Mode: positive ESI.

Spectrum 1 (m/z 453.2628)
299.2588 (100, C18H35O3+), 155.0108 (49, C3H8O5P+), 95.0863 (14, C7H11+), 57.0708 (14, C4H9+), 435.2521 (12, C21H40O7P+ loss of H2O), 98.9849 (12, H4O4P+), 81.0707 (11, C6H9+), 71.0864 (11, C5H11+), 109.1018 (10, C8H13+), 69.0708 (9, C5H9+)
Best ion formula, uncertain: C21H42O8P+. Class: Glycerophospholipids. Eluted at 13.6 min.

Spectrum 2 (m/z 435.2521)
155.0108 (100, C3H8O5P+), 435.2522 (98, C21H40O7P+ (precursor)), 299.2587 (92, C18H35O3+), 137.0002 (78, C3H6O4P+), 98.9848 (30, H4O4P+), 211.0372 (27, C6H12O6P+), 57.0709 (24, C4H9+), 193.0268 (17, C6H10O5P+), 81.0706 (17, C6H9+), 95.0862 (16, C7H11+)
Tentatively the lipid LPG 15:0 (C21H43O9P, [M+H-2H2O]+). Eluted at 13.6 min.

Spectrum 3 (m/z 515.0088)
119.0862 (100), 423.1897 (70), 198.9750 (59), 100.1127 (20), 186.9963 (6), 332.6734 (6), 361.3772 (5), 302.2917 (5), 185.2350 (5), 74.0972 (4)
Low-mass fragments fit 119.0862 C9H11+, 100.1127 C6H14N+. Formula: undetermined. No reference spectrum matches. Eluted at 13.8 min.

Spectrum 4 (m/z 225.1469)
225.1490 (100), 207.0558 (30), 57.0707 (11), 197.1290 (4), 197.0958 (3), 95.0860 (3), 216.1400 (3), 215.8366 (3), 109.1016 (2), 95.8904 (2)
Formula: undetermined. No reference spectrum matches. Eluted at 13.8 min.

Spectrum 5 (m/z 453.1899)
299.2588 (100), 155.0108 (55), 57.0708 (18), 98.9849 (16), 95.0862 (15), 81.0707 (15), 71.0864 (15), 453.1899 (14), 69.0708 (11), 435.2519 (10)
Low-mass fragments fit 95.0862 C7H11+, 81.0707 C6H9+. Formula: undetermined. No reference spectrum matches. Eluted at 13.9 min.

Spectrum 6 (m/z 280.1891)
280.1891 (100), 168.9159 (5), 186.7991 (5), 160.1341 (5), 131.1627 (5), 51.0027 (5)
Composition C14H27NNaO3+; not identified further. Another ion of the same compound would help confirm this. Eluted at 13.9 min.

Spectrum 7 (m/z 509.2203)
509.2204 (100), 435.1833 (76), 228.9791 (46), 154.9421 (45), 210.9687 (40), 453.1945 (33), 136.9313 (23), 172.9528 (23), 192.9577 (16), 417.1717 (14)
Best ion formula, uncertain: C30H29N4O4+. A better scan would help confirm this. Eluted at 14.0 min.

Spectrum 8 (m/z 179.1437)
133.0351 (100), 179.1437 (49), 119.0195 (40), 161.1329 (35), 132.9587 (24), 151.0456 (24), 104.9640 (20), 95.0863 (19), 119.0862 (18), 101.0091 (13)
Composition C12H19O+; not identified further. A better scan would help confirm this. Some main peaks are unassigned, so the spectrum may be mixed. Eluted at 14.0 min.

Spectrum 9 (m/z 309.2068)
221.1178 (100, C13H17O3+ loss of C5H12O), 115.0396 (81, C5H7O3+), 85.0292 (67, C4H5O2+), 175.1124 (30, C12H15O+), 253.1443 (19, C14H21O4+ loss of C4H8), 309.2065 (19, C18H29O4+ (precursor)), 193.1229 (14, C12H17O2+), 87.0448 (12, C4H7O2+), 57.0708 (11, C4H9+), 161.0965 (10, C11H13O+)
C18H29O4+; most likely C18H28O4 as [M+H]+. No structure assigned. Eluted at 14.1 min.

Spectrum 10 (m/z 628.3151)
303.1136 (100, C19H15N2O2+), 70.0660 (91, C4H8N+), 344.1767 (68, C22H22N3O+), 283.1090 (66, C16H15N2O3+), 372.1724 (53, C23H22N3O2+), 218.0970 (30, C16H12N+), 247.1238 (16, C17H15N2+), 275.1184 (16, C18H15N2O+), 255.1139 (15, C15H15N2O2+), 229.1552 (11, C11H21N2O3+)
Best ion formula, uncertain: C35H42N5O6+. Eluted at 14.1 min.

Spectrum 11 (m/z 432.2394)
119.0862 (100, C9H11+), 135.0810 (28, C9H11O+), 380.8934 (7), 334.2964 (6), 200.0338 (6), 166.9938 (6), 179.0329 (6), 354.7644 (6), 269.9110 (5), 220.9726 (5)
Best ion formula, uncertain: C24H34NO6+. Eluted at 14.2 min.

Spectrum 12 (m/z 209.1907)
209.1906 (100, C14H25O+ (precursor)), 153.1278 (21, C10H17O+ loss of C4H8), 95.0862 (21, C7H11+), 125.0967 (20, C8H13O+ loss of C6H12), 135.1173 (17, C10H15+ loss of C4H10O), 107.0863 (11, C8H11+), 109.1018 (10, C8H13+), 57.0709 (9, C4H9+), 98.9761 (9), 83.0864 (8, C6H11+)
Composition C14H25O+; not identified further. Eluted at 14.2 min.
Structure candidates for C14H26O2 [M+H-H2O]+, most likely first: 2,4,7,9-Tetramethyl-5-decyne-4,7-diol, CC(C)CC(C)(O)C#CC(C)(O)CC(C)C (0.30); none of these (0.70)

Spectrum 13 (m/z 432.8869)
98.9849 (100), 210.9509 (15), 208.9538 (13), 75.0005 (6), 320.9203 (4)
Reads as inorganic or metal-containing ion. Eluted at 14.2 min.

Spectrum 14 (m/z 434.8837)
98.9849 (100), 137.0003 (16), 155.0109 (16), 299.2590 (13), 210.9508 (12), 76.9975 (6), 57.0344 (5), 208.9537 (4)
Reads as inorganic or metal-containing ion. A better scan would help confirm this. Eluted at 14.2 min.

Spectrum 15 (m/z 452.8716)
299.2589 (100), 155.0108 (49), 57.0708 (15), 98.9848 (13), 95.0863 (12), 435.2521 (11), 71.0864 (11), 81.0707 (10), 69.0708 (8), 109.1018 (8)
Low-mass fragments fit 109.1018 C8H13+, 95.0863 C7H11+. Formula: undetermined. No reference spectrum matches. Eluted at 14.2 min.

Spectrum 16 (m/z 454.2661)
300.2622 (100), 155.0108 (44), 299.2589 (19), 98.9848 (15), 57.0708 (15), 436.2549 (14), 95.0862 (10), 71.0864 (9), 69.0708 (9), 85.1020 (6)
Best ion formula, uncertain: C21H42O8P+. The selected precursor is its M+1 isotope peak. Eluted at 14.3 min.

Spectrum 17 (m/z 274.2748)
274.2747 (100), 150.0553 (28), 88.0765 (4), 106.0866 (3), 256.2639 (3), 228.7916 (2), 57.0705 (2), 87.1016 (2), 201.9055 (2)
Composition C16H36NO2+; not identified further. Eluted at 14.3 min.

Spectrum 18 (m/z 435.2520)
98.9849 (100, H4O4P+), 137.0003 (96, C3H6O4P+), 155.0108 (82, C3H8O5P+), 435.2524 (61, C21H40O7P+ (precursor)), 299.2588 (56, C18H35O3+), 95.0863 (26, C7H11+), 57.0709 (22, C4H9+), 57.0344 (19, C3H5O+), 71.0864 (18, C5H11+), 193.0267 (17, C6H10O5P+)
Tentatively the lipid LPG 15:0 (C21H43O9P, [M+H-2H2O]+). Eluted at 14.3 min.

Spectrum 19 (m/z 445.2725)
240.2328 (100, C15H30NO+), 206.0465 (46), 445.2723 (25, C20H42N2NaO5S+ (precursor)), 307.2729 (10, C17H36N2NaO+), 73.0477 (5), 84.0816 (5, C5H10N+)
Likely CCCCCCCCCCCC(=O)NCCC[N+](C)(C)CC(O)CS(=O)(=O)[O-] or a close isomer (C20H42N2O5S, [M+Na]+). Class: Fatty Acyls. Eluted at 14.3 min.
Structure candidates for C20H42N2O5S [M+Na]+, most likely first: CCCCCCCCCCCC(=O)NCCC[N+](C)(C)CC(O)CS(=O)(=O)[O-] (0.77); none of these (0.23)

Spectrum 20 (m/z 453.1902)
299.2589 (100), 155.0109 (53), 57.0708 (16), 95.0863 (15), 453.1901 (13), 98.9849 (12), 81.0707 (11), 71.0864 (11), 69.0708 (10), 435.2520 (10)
Low-mass fragments fit 95.0863 C7H11+. Formula: undetermined. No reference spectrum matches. Eluted at 14.3 min.

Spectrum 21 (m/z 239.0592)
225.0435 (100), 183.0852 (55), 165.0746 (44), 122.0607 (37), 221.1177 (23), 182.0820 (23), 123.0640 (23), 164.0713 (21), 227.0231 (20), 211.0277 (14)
Mass differences fit C2H4 to 211.0277. Low-mass fragments fit 122.0607 C7H8NO+. Formula: undetermined. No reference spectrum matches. Eluted at 14.4 min.

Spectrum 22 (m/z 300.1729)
244.1104 (100, C11H19NO3P+ loss of C4H8), 188.0477 (99, C7H11NO3P+), 57.0708 (22, C4H9+)
C15H27NO3P+; most likely C15H26NO3P as [M+H]+. No structure assigned. Eluted at 14.4 min.

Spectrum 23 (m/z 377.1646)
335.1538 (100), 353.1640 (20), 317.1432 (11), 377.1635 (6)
Mass differences fit C2H2O to 335.1538, C2H4O2 to 317.1432. Tentative formulas, best first: C17H29O7S+, score 0.14. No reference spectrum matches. Eluted at 14.5 min.

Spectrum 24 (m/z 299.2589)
299.2587 (100, C18H35O3+ (precursor)), 57.0709 (18, C4H9+), 71.0864 (14, C5H11+), 95.0863 (13, C7H11+), 85.1020 (12, C6H13+), 81.0707 (10, C6H9+), 83.0863 (7, C6H11+), 109.1018 (4, C8H13+), 69.0707 (4, C5H9+), 97.1018 (3, C7H13+)
Likely the lipid MG 15:0 (C18H36O4, [M+H-H2O]+). Eluted at 14.6 min.

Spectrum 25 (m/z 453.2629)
299.2588 (100, C18H35O3+), 155.0109 (47, C3H8O5P+), 95.0862 (13, C7H11+), 57.0709 (12, C4H9+), 435.2518 (11, C21H40O7P+ loss of H2O), 98.9849 (9, H4O4P+), 69.0708 (8, C5H9+), 85.1020 (8, C6H13+), 71.0865 (7, C5H11+), 97.1018 (7, C7H13+)
Best ion formula, uncertain: C21H42O8P+. Class: Glycerophospholipids. Eluted at 14.6 min.

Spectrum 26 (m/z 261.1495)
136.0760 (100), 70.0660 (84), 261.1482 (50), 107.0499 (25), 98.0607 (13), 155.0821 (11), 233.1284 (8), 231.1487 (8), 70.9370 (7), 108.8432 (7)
Low-mass fragments fit 107.0499 C7H7O+, 98.0607 C5H8NO+. Formula: undetermined. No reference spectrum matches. Eluted at 14.7 min.

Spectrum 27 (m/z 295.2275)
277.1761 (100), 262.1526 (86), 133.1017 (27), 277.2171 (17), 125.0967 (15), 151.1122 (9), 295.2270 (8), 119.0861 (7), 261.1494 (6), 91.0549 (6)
Best ion formula, uncertain: C18H31O3+. Some main peaks are unassigned, so the spectrum may be mixed. Eluted at 14.7 min.

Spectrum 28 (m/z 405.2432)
209.1906 (100, C14H25O+), 162.0224 (83, C5H8NO3S+), 116.0171 (37, C4H6NOS+), 144.0118 (31, C5H6NO2S+), 69.0707 (19, C5H9+), 83.0864 (17, C6H11+), 97.1019 (12, C7H13+), 302.2154 (9, C16H32NO2S+), 109.1018 (9, C8H13+), 121.1018 (7, C9H13+)
Best ion formula, uncertain: C19H37N2O5S+. Class: Carboxylic acids and derivatives. Eluted at 14.8 min.
Structure candidates for C19H36N2O5S [M+H]+, most likely first: CCCCCCCCCCCC(O)CC(=O)NC(CS)C(=O)NCC(=O)O (in silico) (0.16); none of these (0.84)

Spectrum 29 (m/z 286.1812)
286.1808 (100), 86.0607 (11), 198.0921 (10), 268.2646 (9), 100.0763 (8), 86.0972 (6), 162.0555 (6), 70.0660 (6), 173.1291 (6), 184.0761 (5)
Low-mass fragments fit 100.0763 C5H10NO+, 86.0972 C5H12N+, 86.0607 C4H8NO+. Formula: undetermined. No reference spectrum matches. Eluted at 15.1 min.

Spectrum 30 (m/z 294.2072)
161.0967 (100, C11H13O+), 203.1072 (65), 221.1180 (47, C13H17O3+ loss of C4H11N), 276.1726 (28, C17H24O3+•), 261.1493 (25), 57.0708 (7, C4H9+), 186.1184 (7), 283.7852 (6), 192.0616 (6), 110.0155 (6)
Best ion formula, uncertain: C17H28NO3+. Eluted at 15.1 min.

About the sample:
Organism: Pseudomonas putida
Instrument: Q Exactive
Study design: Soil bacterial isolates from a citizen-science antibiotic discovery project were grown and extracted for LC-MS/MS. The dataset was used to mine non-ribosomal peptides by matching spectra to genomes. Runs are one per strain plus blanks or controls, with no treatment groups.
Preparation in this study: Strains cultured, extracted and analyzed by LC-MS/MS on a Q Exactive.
Sample: strain: 16YSM-E48
Title: Tiny Earth JGI strains Batch 1
Accession: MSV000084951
